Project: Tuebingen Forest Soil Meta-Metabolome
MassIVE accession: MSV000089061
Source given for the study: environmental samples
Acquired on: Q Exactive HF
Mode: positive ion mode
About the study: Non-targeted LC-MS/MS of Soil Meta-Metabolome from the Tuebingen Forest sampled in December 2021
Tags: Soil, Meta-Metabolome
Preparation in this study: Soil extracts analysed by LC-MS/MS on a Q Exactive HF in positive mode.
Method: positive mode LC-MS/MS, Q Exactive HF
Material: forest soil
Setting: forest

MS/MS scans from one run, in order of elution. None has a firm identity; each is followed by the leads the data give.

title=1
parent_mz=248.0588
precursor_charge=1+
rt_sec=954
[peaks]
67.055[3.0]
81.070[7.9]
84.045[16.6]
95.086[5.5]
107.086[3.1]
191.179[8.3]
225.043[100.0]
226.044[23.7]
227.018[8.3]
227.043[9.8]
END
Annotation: Reads as siloxane background ion. (p = 0.95)

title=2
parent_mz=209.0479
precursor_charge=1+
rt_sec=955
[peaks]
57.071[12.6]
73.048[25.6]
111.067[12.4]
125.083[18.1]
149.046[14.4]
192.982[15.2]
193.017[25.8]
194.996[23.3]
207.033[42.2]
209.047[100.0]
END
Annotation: Small ions: 149.046 C6H5N4O+, 111.067 C4H7N4+.

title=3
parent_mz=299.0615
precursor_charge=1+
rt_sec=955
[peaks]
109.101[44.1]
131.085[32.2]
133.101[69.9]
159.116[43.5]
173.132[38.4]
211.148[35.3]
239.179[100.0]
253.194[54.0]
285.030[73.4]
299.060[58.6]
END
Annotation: Not annotated.

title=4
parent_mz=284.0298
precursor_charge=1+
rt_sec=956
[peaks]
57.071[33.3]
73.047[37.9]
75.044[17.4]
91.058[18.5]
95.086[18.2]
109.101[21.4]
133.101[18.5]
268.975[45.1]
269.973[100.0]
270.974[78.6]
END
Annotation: Small ions: 75.044 C3H7O2+.

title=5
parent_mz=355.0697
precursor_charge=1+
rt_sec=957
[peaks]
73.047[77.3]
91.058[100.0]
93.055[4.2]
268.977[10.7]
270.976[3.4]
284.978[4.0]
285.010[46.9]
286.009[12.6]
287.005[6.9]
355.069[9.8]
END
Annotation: Reads as siloxane background ion. (p = 0.95)

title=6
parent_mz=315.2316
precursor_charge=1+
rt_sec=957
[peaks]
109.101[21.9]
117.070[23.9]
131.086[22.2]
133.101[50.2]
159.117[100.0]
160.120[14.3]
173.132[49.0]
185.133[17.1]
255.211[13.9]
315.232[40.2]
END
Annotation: Tentatively Methyl dehydroabietate, COC(=O)C1(C)CCCC2(C)c3ccc(C(C)C)cc3CCC12 or a related isomer (C21H30O2, [M+H]+). (p = 0.51).
Possible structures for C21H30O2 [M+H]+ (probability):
  Methyl dehydroabietate, COC(=O)C1(C)CCCC2(C)c3ccc(C(C)C)cc3CCC12, p=29%
  other, p=71%

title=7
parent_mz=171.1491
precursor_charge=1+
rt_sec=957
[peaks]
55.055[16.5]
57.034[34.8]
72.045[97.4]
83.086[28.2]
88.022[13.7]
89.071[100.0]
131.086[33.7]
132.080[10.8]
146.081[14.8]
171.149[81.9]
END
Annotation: Assigned ions: 89.071 C3H9N2O+, 72.045 C3H6NO+, 57.034 C3H5O+. C9H19N2O+; most likely C9H18N2O as [M+H]+. No structure assigned. (p = 0.75)

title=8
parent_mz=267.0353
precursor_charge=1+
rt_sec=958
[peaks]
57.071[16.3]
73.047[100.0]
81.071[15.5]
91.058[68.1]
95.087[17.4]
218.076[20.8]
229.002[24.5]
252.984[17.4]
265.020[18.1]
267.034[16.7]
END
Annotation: No annotation.
